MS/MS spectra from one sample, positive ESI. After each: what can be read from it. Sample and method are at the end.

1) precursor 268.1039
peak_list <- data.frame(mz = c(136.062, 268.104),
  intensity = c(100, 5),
  label = c("C5H6N5+", "precursor"))
What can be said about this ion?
C10H14N5O4+; most likely C10H13N5O4 as [M+H]+. No structure assigned. Estimated probability 0.74. Collision energy 27.5.
Possible structures for C10H13N5O4 [M+H]+ (probability): 2-(hydroxymethyl)-5-(2-imino-1H-purin-9-yl)oxolane-3,4-diol, N=c1nc2c(c[nH]1)ncn2C1OC(CO)C(O)C1O 0.08; Adenosine, Nc1ncnc2c1ncn2C1OC(CO)C(O)C1O 0.06; not listed 0.86

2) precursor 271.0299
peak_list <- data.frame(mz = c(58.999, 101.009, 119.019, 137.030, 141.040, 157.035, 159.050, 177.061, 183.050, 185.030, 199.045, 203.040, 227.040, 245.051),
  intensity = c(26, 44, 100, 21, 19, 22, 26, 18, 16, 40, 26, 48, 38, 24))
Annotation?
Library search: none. No formula scored well. Losses from the precursor: CO2 to 227.040, C3H2O3 to 185.030. Collision energy 27.5.

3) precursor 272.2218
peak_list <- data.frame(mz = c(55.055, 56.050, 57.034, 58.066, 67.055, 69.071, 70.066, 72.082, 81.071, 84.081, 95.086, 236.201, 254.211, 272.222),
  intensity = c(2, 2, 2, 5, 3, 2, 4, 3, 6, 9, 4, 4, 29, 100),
  label = c("C4H7+", "C3H6N+", "C3H5O+", "C3H8N+", "C5H7+", "C5H9+", "C4H8N+", "C4H10N+", "C6H9+", "C5H10N+", "C7H11+", "C15H26NO+ (loss of 2 H2O)", "C15H28NO2+ (loss of H2O)", "precursor"))
Which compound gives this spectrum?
Tentatively COC(=O)CCCCCCCC1CCC(O)C(C)N1 (C15H29NO3, [M+H]+). Estimated probability 0.63. Collision energy 27.5.
Possible structures for C15H29NO3 [M+H]+ (probability): COC(=O)CCCCCCCC1CCC(O)C(C)N1 0.63; not listed 0.37

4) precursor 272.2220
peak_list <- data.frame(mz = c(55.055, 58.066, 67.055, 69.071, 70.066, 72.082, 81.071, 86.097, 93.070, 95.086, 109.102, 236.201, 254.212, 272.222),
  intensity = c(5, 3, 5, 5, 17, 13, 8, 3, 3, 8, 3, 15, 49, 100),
  label = c("C4H7+", "C3H8N+", "C5H7+", "C5H9+", "C4H8N+", "C4H10N+", "C6H9+", "C5H12N+", "C7H9+", "C7H11+", "C8H13+", "C15H26NO+ (loss of 2 H2O)", "C15H28NO2+ (loss of H2O)", "precursor"))
Annotation?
Tentatively COC(=O)CCCCCCCC1CCC(O)C(C)N1 (C15H29NO3, [M+H]+). Estimated probability 0.63. Collision energy 27.5.
Possible structures for C15H29NO3 [M+H]+ (probability): COC(=O)CCCCCCCC1CCC(O)C(C)N1 0.63; not listed 0.37

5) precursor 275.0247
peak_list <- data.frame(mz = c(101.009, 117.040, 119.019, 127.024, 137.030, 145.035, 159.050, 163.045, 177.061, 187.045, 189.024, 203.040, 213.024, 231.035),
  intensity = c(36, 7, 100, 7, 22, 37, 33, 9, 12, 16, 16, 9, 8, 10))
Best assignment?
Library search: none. No formula scored well. Losses from the precursor: C3H2O3 to 189.024. Collision energy 27.5.

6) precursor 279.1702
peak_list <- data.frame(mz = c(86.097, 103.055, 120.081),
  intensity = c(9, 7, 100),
  label = c("C5H12N+", "C8H7+", "C8H10N+"))
What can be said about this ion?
Tentatively H-Phe-Leu-OH, CC(C)CC(NC(=O)C(N)Cc1ccccc1)C(=O)O or a related isomer (C15H22N2O3, [M+H]+). Class: Carboxylic acids and derivatives. Estimated probability 0.55. Collision energy 27.5.

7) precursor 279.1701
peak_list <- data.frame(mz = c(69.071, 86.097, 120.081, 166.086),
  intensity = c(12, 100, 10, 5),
  label = c("C5H9+", "C5H12N+", "C8H10N+", "C9H12NO2+"))
Best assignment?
Likely H-Ile-Phe, CCC(C)C(N)C(=O)NC(Cc1ccccc1)C(=O)O or a close isomer (C15H22N2O3, [M+H]+). Estimated probability 0.75. Collision energy 27.5.
Possible structures for C15H22N2O3 [M+H]+ (probability): H-Ile-Phe, CCC(C)C(N)C(=O)NC(Cc1ccccc1)C(=O)O 0.75; not listed 0.25

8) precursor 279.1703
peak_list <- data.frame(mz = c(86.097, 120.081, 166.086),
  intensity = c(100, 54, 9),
  label = c("C5H12N+", "C8H10N+", "C9H12NO2+"))
Best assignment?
Tentatively H-Leu-Phe-OH, CC(C)CC(N)C(=O)NC(Cc1ccccc1)C(=O)O or a related isomer (C15H22N2O3, [M+H]+). Class: Carboxylic acids and derivatives. Estimated probability 0.53. Collision energy 27.5.
Possible structures for C15H22N2O3 [M+H]+ (probability): H-Leu-Phe-OH, CC(C)CC(N)C(=O)NC(Cc1ccccc1)C(=O)O 0.53; H-Ile-Phe, CCC(C)C(N)C(=O)NC(Cc1ccccc1)C(=O)O 0.06; not listed 0.41

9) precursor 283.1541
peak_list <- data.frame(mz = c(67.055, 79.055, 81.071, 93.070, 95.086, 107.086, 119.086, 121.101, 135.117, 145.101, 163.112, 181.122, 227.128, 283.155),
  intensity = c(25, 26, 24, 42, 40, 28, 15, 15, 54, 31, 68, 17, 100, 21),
  label = c("C5H7+", "C6H7+", "C6H9+", "C7H9+", "C7H11+", "C8H11+", "C9H11+", "C9H13+", "C10H15+", "C11H13+", "C11H15O+", "C11H17O2+", "C12H19O4+ (loss of C3H4O)", "precursor"))
What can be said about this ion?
C15H23O5+; most likely C15H22O5 as [M+H]+. No structure assigned. Estimated probability 0.81. Collision energy 27.5.

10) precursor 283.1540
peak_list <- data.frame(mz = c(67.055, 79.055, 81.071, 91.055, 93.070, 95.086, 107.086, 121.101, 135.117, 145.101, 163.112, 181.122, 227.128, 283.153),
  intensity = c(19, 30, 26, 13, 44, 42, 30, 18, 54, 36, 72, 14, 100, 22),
  label = c("C5H7+", "C6H7+", "C6H9+", "C7H7+", "C7H9+", "C7H11+", "C8H11+", "C9H13+", "C10H15+", "C11H13+", "C11H15O+", "C11H17O2+", "C12H19O4+ (loss of C3H4O)", "precursor"))
Best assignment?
C15H23O5+; most likely C15H22O5 as [M+H]+. No structure assigned. Estimated probability 0.81. Collision energy 27.5.

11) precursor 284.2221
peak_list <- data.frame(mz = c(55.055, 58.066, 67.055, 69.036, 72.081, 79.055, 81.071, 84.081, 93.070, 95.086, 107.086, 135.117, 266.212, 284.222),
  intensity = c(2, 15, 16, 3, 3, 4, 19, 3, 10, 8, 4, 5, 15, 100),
  label = c("C4H7+", "C3H8N+", "C5H7+", NA, "C4H10N+", "C6H7+", "C6H9+", "C5H10N+", "C7H9+", "C7H11+", "C8H11+", "C10H15+", "C16H28NO2+ (loss of H2O)", "precursor"))
Which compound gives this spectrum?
C16H30NO3+; most likely C16H29NO3 as [M+H]+. No structure assigned. Estimated probability 0.76. Collision energy 27.5.

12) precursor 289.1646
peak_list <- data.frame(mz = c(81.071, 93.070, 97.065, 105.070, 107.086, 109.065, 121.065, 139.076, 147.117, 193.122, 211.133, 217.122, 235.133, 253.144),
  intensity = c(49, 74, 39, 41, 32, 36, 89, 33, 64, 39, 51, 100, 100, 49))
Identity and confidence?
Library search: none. No formula scored well. Losses from the precursor: 2 H2O to 253.144, 3 H2O to 235.133. By mass alone: 109.065 C7H9O+, 107.086 C8H11+, 97.065 C6H9O+, 93.070 C7H9+, 81.071 C6H9+. Collision energy 27.5.

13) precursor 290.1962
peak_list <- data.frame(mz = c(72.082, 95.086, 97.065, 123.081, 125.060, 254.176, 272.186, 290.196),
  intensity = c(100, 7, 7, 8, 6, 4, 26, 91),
  label = c("C4H10N+", "C7H11+", "C6H9O+", "C8H11O+", "C7H9O2+", "C14H24NO3+ (loss of 2 H2O)", "C14H26NO4+ (loss of H2O)", "precursor"))
Best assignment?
C14H28NO5+; most likely C14H27NO5 as [M+H]+. No structure assigned. Estimated probability 0.82. Collision energy 27.5.

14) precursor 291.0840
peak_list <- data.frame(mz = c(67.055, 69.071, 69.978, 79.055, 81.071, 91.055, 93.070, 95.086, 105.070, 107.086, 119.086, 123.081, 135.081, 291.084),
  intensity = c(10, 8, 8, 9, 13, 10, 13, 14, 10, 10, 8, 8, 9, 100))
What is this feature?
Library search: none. No formula scored well. By mass alone: 135.081 C9H11O+, 123.081 C8H11O+, 119.086 C9H11+, 107.086 C8H11+, 105.070 C8H9+, 95.086 C7H11+, 93.070 C7H9+, 91.055 C7H7+, 81.071 C6H9+, 79.055 C6H7+. Collision energy 27.5.

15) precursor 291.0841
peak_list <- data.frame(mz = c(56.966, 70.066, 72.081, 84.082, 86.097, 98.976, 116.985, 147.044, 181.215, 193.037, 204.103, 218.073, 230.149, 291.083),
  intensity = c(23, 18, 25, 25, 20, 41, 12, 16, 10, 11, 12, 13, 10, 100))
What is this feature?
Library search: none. No formula scored well. By mass alone: 86.097 C5H12N+, 70.066 C4H8N+. Collision energy 27.5.

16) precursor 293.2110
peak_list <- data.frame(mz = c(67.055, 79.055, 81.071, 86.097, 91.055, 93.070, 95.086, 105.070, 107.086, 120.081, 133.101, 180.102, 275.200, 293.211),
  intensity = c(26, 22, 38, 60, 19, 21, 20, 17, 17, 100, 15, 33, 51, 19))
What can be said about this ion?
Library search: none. No formula scored well. Losses from the precursor: H2O to 275.200. By mass alone: 133.101 C10H13+, 107.086 C8H11+, 105.070 C8H9+, 95.086 C7H11+, 93.070 C7H9+, 91.055 C7H7+, 86.097 C5H12N+, 81.071 C6H9+, 79.055 C6H7+. Collision energy 27.5.

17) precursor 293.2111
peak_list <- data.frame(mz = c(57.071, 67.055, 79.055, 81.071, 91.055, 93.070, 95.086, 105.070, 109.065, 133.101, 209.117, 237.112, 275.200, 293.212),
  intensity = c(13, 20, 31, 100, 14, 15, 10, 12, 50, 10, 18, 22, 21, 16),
  label = c("C4H9+", "C5H7+", "C6H7+", "C6H9+", "C7H7+", "C7H9+", "C7H11+", "C8H9+", "C7H9O+", "C10H13+", "C12H17O3+ (loss of C6H12)", NA, NA, "precursor"))
Identity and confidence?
C18H29O3+; most likely C18H28O3 as [M+H]+. No structure assigned. Estimated probability 0.78. Collision energy 27.5.
Possible structures for C18H28O3 [M+H]+ (probability): FA 18:4+1O, CCC=CCC1C(=O)C=CC1CCCCCCCC(=O)O 0.13; not listed 0.87

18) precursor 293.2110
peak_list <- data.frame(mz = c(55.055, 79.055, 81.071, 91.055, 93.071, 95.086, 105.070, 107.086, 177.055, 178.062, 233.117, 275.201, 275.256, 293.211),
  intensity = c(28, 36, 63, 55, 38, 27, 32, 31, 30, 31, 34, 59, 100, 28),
  label = c("C4H7+", "C6H7+", "C6H9+", "C7H7+", "C7H9+", "C7H11+", "C8H9+", "C8H11+", NA, NA, NA, "C18H27O2+ (loss of H2O)", NA, "precursor"))
What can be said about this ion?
The ion is C18H29O3+. Estimated probability 1.00. Collision energy 27.5.

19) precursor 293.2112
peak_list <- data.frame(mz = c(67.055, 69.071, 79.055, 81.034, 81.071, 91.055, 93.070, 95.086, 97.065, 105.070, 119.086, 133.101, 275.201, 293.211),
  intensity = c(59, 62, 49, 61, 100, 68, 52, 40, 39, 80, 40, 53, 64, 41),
  label = c("C5H7+", "C5H9+", "C6H7+", "C5H5O+", "C6H9+", "C7H7+", "C7H9+", "C7H11+", "C6H9O+", "C8H9+", "C9H11+", "C10H13+", "C18H27O2+ (loss of H2O)", "precursor"))
Identity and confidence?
C18H29O3+; most likely C18H28O3 as [M+H]+. No structure assigned. Estimated probability 0.84. Collision energy 27.5.

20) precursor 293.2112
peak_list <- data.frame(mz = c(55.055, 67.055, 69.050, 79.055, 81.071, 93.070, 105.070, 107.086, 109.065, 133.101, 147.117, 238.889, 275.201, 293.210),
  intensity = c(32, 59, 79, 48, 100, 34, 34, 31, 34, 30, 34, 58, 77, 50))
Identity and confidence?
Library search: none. No formula scored well. Losses from the precursor: H2O to 275.201. By mass alone: 147.117 C11H15+, 133.101 C10H13+, 109.065 C7H9O+, 107.086 C8H11+, 105.070 C8H9+, 93.070 C7H9+, 81.071 C6H9+. Collision energy 27.5.

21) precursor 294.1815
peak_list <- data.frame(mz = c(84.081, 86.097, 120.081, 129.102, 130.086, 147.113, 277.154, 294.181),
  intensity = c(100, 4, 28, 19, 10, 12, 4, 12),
  label = c("C5H10N+", "C5H12N+", "C8H10N+", "C6H13N2O+", "C6H12NO2+", "C6H15N2O2+", NA, "precursor"))
Best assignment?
Tentatively Lysylphenylalanine, NCCCCC(N)C(=O)NC(Cc1ccccc1)C(=O)O or a related isomer (C15H23N3O3, [M+H]+). Class: Carboxylic acids and derivatives. Estimated probability 0.58. Collision energy 27.5.
Possible structures for C15H23N3O3 [M+H]+ (probability): Lysylphenylalanine, NCCCCC(N)C(=O)NC(Cc1ccccc1)C(=O)O 0.58; phenylalanyllysine, NCCCCC(NC(=O)C(N)Cc1ccccc1)C(=O)O 0.06; not listed 0.36

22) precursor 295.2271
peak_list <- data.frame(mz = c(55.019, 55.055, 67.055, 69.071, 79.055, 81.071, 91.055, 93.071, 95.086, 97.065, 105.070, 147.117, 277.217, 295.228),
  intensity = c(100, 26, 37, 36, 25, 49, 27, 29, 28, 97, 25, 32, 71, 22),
  label = c("C3H3O+", "C4H7+", "C5H7+", "C5H9+", "C6H7+", "C6H9+", "C7H7+", "C7H9+", "C7H11+", "C6H9O+", "C8H9+", "C11H15+", "C18H29O2+ (loss of H2O)", "precursor"))
What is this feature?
C18H31O3+; most likely C18H30O3 as [M+H]+. No structure assigned. Estimated probability 0.74. Collision energy 27.5.

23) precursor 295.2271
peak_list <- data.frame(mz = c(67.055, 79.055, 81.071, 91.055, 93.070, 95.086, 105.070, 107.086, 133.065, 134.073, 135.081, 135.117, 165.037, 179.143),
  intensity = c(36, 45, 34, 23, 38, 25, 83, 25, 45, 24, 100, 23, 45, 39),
  label = c("C5H7+", "C6H7+", "C6H9+", "C7H7+", "C7H9+", "C7H11+", "C8H9+", "C8H11+", "C9H9O+", "C9H10O+•", "C9H11O+", "C10H15+", NA, "C12H19O+"))
Identity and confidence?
C18H31O3+; most likely C18H30O3 as [M+H]+. No structure assigned. Estimated probability 0.75. Collision energy 27.5.

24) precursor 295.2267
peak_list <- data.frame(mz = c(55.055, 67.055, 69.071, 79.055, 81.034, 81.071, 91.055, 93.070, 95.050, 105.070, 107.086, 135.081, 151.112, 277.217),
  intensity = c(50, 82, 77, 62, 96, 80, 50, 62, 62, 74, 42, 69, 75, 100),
  label = c("C4H7+", "C5H7+", "C5H9+", "C6H7+", "C5H5O+", "C6H9+", "C7H7+", "C7H9+", "C6H7O+", "C8H9+", "C8H11+", "C9H11O+", "C10H15O+", "C18H29O2+ (loss of H2O)"))
What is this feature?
A weak lead: FA 18:3;O, C18H30O3, [M+H]+. Estimated probability 0.54. Collision energy 27.5.

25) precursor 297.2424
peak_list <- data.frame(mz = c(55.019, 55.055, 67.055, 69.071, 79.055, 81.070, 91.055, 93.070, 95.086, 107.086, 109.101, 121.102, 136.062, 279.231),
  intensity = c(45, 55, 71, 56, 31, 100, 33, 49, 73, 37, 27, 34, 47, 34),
  label = c("C3H3O+", "C4H7+", "C5H7+", "C5H9+", "C6H7+", "C6H9+", "C7H7+", "C7H9+", "C7H11+", "C8H11+", "C8H13+", "C9H13+", NA, NA))
Identity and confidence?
A weak lead: FA 18:1;O2, C18H34O4, [M+H-H2O]+. Estimated probability 0.52. Collision energy 27.5.

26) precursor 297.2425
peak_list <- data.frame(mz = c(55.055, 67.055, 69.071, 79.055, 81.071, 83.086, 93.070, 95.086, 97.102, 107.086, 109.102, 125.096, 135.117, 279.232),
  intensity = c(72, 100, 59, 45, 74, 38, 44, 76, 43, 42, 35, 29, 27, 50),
  label = c("C4H7+", "C5H7+", "C5H9+", "C6H7+", "C6H9+", "C6H11+", "C7H9+", "C7H11+", "C7H13+", "C8H11+", "C8H13+", "C8H13O+", "C10H15+", "C18H31O2+ (loss of H2O)"))
What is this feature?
A weak lead: FA 18:1;O2, C18H34O4, [M+H-H2O]+. Estimated probability 0.54. Collision energy 27.5.

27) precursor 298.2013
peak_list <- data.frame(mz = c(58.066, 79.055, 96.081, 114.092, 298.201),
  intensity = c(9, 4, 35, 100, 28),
  label = c("C3H8N+", "C6H7+", "C6H10N+", "C6H12NO+", "precursor"))
What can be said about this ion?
C16H28NO4+; most likely C16H27NO4 as [M+H]+. No structure assigned. Estimated probability 0.89. Collision energy 27.5.

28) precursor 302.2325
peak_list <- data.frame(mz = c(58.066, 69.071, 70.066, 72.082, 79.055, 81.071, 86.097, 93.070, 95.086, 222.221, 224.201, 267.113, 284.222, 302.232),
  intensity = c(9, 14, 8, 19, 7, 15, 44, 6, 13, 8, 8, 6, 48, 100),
  label = c("C3H8N+", "C5H9+", "C4H8N+", "C4H10N+", "C6H7+", "C6H9+", "C5H12N+", "C7H9+", "C7H11+", "C15H28N+ (loss of CH4O4)", "C14H26NO+ (loss of C2H6O3)", NA, "C16H30NO3+ (loss of H2O)", "precursor"))
What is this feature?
C16H32NO4+; most likely C16H31NO4 as [M+H]+. No structure assigned. Estimated probability 0.81. Collision energy 27.5.

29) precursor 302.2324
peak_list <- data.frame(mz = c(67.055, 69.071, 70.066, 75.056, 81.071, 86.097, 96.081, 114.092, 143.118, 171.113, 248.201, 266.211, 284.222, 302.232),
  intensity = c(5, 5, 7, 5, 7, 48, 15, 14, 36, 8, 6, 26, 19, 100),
  label = c("C5H7+", "C5H9+", "C4H8N+", NA, "C6H9+", "C5H12N+", "C6H10N+", "C6H12NO+", NA, NA, "C16H26NO+ (loss of 3 H2O)", "C16H28NO2+ (loss of 2 H2O)", "C16H30NO3+ (loss of H2O)", "precursor"))
Which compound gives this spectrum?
C16H32NO4+; most likely C16H31NO4 as [M+H]+. No structure assigned. Estimated probability 0.82. Collision energy 27.5.
